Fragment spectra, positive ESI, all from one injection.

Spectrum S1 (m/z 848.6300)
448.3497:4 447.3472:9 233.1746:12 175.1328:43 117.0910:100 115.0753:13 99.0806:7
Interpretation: Likely CC(O)COC(C)COC(C)COC(C)COC(C)COC(C)COC(C)COC(C)COC(C)COC(C)COC(C)COC(C)COC(C)COC(C)CO (C42H86O15, [M+NH4]+). (p = 0.78). RT = 10.2 min.
Structure candidates for C42H86O15 [M+NH4]+, most likely first: 0.78 CC(O)COC(C)COC(C)COC(C)COC(C)COC(C)COC(C)COC(C)COC(C)COC(C)COC(C)COC(C)COC(C)COC(C)CO | 0.22 other
Peak assignments: 99.0806: C6H11O+ | 115.0753: C6H11O2+ | 117.0910: C6H13O2+ | 175.1328: C9H19O3+ | 233.1746: C12H25O4+ | 447.3472: C28H47O4+

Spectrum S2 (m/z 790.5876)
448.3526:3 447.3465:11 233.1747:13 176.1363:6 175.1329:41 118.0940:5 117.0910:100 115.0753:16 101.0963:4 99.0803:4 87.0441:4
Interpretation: Likely CC(O)COC(C)COC(C)COC(C)COC(C)COC(C)COC(C)COC(C)COC(C)COC(C)COC(C)COC(C)COC(C)CO (C39H80O14, [M+NH4]+). Class: Organooxygen compounds. (p = 0.76). RT = 10.1 min.
Structure candidates for C39H80O14 [M+NH4]+, most likely first: 0.76 CC(O)COC(C)COC(C)COC(C)COC(C)COC(C)COC(C)COC(C)COC(C)COC(C)COC(C)COC(C)COC(C)CO | 0.24 other
Peak assignments: 99.0803: C6H11O+ | 115.0753: C6H11O2+ | 117.0910: C6H13O2+ | 175.1329: C9H19O3+ | 233.1747: C12H25O4+

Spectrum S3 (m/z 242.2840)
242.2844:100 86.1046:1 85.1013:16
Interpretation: The ion is C16H36N+. (p = 1.00). RT = 10.3 min.
Peak assignments: 85.1013: C6H13+ | 242.2844: C16H36N+ precursor

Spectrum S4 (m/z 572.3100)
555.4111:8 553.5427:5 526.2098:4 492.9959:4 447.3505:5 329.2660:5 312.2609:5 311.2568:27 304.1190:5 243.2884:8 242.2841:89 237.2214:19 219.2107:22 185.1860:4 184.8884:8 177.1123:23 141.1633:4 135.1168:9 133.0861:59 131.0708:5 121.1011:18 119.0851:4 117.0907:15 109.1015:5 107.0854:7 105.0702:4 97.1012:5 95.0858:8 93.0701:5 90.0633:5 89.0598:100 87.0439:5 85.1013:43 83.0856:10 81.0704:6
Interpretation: Best ion formula, uncertain: C29H42N5O7+. This spectrum alone may not be enough to confirm it. (p = 0.71). RT = 10.1 min.
Peak assignments: 81.0704: C6H9+ | 83.0856: C6H11+ | 85.1013: C6H13+ | 87.0439: C4H7O2+ | 93.0701: C7H9+ | 95.0858: C7H11+ | 97.1012: C7H13+ | 105.0702: C8H9+ | 107.0854: C8H11+ | 109.1015: C8H13+ | 117.0907: C6H13O2+ | 121.1011: C9H13+ | 131.0708: C6H11O3+ | 135.1168: C10H15+ | 141.1633: C10H21+ | 219.2107: C16H27+ | 237.2214: C16H29O+

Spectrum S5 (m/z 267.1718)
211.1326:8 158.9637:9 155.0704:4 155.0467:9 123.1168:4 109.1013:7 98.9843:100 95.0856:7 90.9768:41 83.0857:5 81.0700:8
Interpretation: Likely Tributyl phosphate, CCCCOP(=O)(OCCCC)OCCCC (C12H27O4P, [M+H]+). Class: Organic phosphoric acids and derivatives. (p = 0.89). RT = 10.3 min.
Structure candidates for C12H27O4P [M+H]+, most likely first: 0.89 Tributyl phosphate, CCCCOP(=O)(OCCCC)OCCCC | 0.11 other
Peak assignments: 81.0700: C6H9+ | 83.0857: C6H11+ | 95.0856: C7H11+ | 98.9843: H4O4P+ | 109.1013: C8H13+ | 155.0467: C4H12O4P+

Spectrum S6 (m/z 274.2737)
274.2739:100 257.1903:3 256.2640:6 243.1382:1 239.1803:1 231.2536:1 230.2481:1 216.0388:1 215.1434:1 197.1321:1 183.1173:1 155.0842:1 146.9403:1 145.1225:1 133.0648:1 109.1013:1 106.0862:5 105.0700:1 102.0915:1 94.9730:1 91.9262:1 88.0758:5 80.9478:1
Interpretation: [M+H]+ of C16H35NO2; a weak lead is Lauryldiethanolamine, CCCCCCCCCCCCN(CCO)CCO or something close to it. Class: Organonitrogen compounds. (p = 0.65). RT = 10.3 min.
Structure candidates, most likely first: 0.43 Lauryldiethanolamine, CCCCCCCCCCCCN(CCO)CCO as [M+H]+ | 0.07 Palmitic acid, CCCCCCCCCCCCCCCC(=O)O as [M+NH4]+ | 0.50 other
Peak assignments: 88.0758: C4H10NO+ | 102.0915: C5H12NO+ | 106.0862: C4H12NO2+ | 109.1013: C8H13+ | 145.1225: C8H17O2+ | 230.2481: C14H32NO+ | 256.2640: C16H34NO+ | 274.2739: C16H36NO2+ precursor

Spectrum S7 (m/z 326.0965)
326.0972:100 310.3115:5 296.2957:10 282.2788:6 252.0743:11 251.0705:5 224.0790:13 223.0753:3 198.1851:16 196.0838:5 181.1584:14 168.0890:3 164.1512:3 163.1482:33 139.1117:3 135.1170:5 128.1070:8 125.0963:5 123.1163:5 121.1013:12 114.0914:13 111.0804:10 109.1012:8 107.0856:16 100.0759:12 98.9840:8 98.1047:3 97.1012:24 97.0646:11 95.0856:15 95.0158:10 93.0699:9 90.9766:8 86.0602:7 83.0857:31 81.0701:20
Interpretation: By mass alone: 123.1163 C9H15+, 121.1013 C9H13+, 109.1012 C8H13+, 107.0856 C8H11+, 97.1012 C7H13+, 95.0856 C7H11+, 93.0699 C7H9+, 86.0602 C4H8NO+, 83.0857 C6H11+, 81.0701 C6H9+. RT = 10.2 min

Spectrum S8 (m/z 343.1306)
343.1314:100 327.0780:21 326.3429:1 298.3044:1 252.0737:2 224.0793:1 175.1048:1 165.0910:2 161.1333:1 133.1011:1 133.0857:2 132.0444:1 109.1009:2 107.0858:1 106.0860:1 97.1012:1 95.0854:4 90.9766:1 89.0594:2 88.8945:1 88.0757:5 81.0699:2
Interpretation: By mass alone: 161.1333 C12H17+, 133.1011 C10H13+, 109.1009 C8H13+, 107.0858 C8H11+, 106.0860 C4H12NO2+, 95.0854 C7H11+, 89.0594 C4H9O2+, 88.0757 C4H10NO+, 81.0699 C6H9+. RT = 10.2 min

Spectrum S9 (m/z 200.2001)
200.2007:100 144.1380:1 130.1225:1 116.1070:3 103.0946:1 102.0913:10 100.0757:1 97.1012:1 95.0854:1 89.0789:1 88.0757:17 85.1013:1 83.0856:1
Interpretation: Likely Dodecanamide, CCCCCCCCCCCC(N)=O or a close isomer (C12H25NO, [M+H]+). Class: Fatty Acyls. (p = 0.82). RT = 10.1 min.
Structure candidates for C12H25NO [M+H]+, most likely first: 0.82 Dodecanamide, CCCCCCCCCCCC(N)=O | 0.18 other
Peak assignments: 83.0856: C6H11+ | 88.0757: C4H10NO+ | 100.0757: C5H10NO+ | 102.0913: C5H12NO+ | 116.1070: C6H14NO+ | 130.1225: C7H16NO+ | 200.2007: C12H26NO+ precursor

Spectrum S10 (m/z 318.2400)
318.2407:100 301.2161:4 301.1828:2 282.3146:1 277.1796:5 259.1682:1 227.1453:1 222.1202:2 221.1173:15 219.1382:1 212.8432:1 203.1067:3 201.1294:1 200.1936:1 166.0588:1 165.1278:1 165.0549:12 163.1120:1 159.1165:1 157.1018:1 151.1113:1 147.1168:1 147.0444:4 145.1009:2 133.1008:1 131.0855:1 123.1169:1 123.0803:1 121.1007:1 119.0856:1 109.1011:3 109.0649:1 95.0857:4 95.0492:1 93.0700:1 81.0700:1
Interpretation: The ion is C18H33NNaO2+. Another ion of the same compound would help confirm this. RT = 10.0 min

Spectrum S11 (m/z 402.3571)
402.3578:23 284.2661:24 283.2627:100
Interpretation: Likely 2-hexadecanoyloxyethyl-bis(2-hydroxyethyl)-methylazanium, CCCCCCCCCCCCCCCC(=O)OCC[N+](C)(CCO)CCO or a close isomer (C23H48NO4, [M]+). (p = 0.70). RT = 10.2 min.
Structure candidates, most likely first: 0.70 2-hexadecanoyloxyethyl-bis(2-hydroxyethyl)-methylazanium, CCCCCCCCCCCCCCCC(=O)OCC[N+](C)(CCO)CCO as [M]+ | 0.05 2-[2-[2-(methylamino)ethoxy]ethoxy]ethyl hexadecanoate, CCCCCCCCCCCCCCCC(=O)OCCOCCOCCNC as [M+H]+ | 0.25 other
Peak assignments: 283.2627: C18H35O2+ | 402.3578: C23H48NO4+ precursor

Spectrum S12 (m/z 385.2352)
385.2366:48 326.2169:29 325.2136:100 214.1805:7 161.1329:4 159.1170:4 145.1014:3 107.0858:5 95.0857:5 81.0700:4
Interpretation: Best ion formula, uncertain: C22H34NaO4+. (p = 0.61). RT = 10.1 min.
Peak assignments: 81.0700: C6H9+ | 95.0857: C7H11+ | 107.0858: C8H11+ | 161.1329: C12H17+ | 325.2136: C20H30NaO2+ | 385.2366: C22H34NaO4+ precursor

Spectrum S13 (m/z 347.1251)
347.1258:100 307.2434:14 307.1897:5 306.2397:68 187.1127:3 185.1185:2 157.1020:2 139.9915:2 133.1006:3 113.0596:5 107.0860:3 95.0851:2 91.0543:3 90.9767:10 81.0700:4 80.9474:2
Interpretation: The ion is C20H20NaO4+. Another ion of the same compound would help confirm this. RT = 10.2 min

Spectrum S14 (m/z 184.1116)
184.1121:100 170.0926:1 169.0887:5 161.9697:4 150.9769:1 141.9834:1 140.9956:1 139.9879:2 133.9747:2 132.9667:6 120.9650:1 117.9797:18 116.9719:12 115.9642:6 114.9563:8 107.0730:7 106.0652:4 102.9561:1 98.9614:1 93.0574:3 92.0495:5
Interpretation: Likely inorganic or metal-containing ion. (p = 0.80). RT = 10.2 min

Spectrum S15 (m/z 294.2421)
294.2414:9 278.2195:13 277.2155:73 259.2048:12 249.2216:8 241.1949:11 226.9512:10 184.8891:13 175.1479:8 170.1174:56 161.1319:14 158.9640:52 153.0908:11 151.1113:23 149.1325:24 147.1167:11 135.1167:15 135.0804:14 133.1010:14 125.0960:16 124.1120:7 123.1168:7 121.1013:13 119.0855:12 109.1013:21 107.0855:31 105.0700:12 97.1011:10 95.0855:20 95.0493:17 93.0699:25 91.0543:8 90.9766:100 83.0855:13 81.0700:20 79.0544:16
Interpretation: Best ion formula, uncertain: C18H32NO2+. (p = 0.72). RT = 10.1 min.
Peak assignments: 79.0544: C6H7+ | 81.0700: C6H9+ | 83.0855: C6H11+ | 91.0543: C7H7+ | 93.0699: C7H9+ | 95.0493: C6H7O+ | 95.0855: C7H11+ | 97.1011: C7H13+ | 105.0700: C8H9+ | 107.0855: C8H11+ | 109.1013: C8H13+ | 119.0855: C9H11+ | 121.1013: C9H13+ | 123.1168: C9H15+ | 124.1120: C8H14N+ | 125.0960: C8H13O+ | 133.1010: C10H13+ | 135.0804: C9H11O+ | 135.1167: C10H15+ | 147.1167: C11H15+ | 149.1325: C11H17+ | 151.1113: C10H15O+ | 153.0908: C9H13O2+ | 161.1319: C12H17+ | 170.1174: C9H16NO2+ | 175.1479: C13H19+ | 241.1949: C18H25+ | 249.2216: C17H29O+ | 259.2048: C18H27O+ | 277.2155: C18H29O2+ | 294.2414: C18H32NO2+ precursor

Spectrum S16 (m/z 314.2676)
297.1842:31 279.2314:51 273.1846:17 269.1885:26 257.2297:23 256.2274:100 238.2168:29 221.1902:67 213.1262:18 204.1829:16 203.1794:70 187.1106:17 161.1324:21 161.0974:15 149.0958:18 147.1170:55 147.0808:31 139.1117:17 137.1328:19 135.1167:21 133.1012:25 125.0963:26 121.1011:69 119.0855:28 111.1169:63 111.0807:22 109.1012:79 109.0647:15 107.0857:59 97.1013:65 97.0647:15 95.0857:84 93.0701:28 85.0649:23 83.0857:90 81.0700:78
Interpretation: Best ion formula, uncertain: C18H36NO3+. Another ion of the same compound would help confirm this. (p = 0.86). RT = 10.3 min.
Peak assignments: 81.0700: C6H9+ | 83.0857: C6H11+ | 85.0649: C5H9O+ | 93.0701: C7H9+ | 95.0857: C7H11+ | 97.0647: C6H9O+ | 97.1013: C7H13+ | 107.0857: C8H11+ | 109.0647: C7H9O+ | 109.1012: C8H13+ | 111.0807: C7H11O+ | 111.1169: C8H15+ | 119.0855: C9H11+ | 121.1011: C9H13+ | 125.0963: C8H13O+ | 133.1012: C10H13+ | 135.1167: C10H15+ | 137.1328: C10H17+ | 139.1117: C9H15O+ | 147.0808: C10H11O+ | 147.1170: C11H15+ | 149.0958: C10H13O+ | 161.1324: C12H17+ | 203.1794: C15H23+ | 221.1902: C15H25O+ | 238.2168: C15H28NO+ | 256.2274: C15H30NO2+ | 279.2314: C18H31O2+

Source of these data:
Source given for the study: environmental samples
MS platform: Q Exactive
Preparation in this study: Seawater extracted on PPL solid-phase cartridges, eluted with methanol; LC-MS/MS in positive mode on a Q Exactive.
Extract: PPL solid-phase extraction
Method: positive mode
Material: seawater dissolved organic matter
Study: Marine DOM Hawaii K-Bay Survey
MassIVE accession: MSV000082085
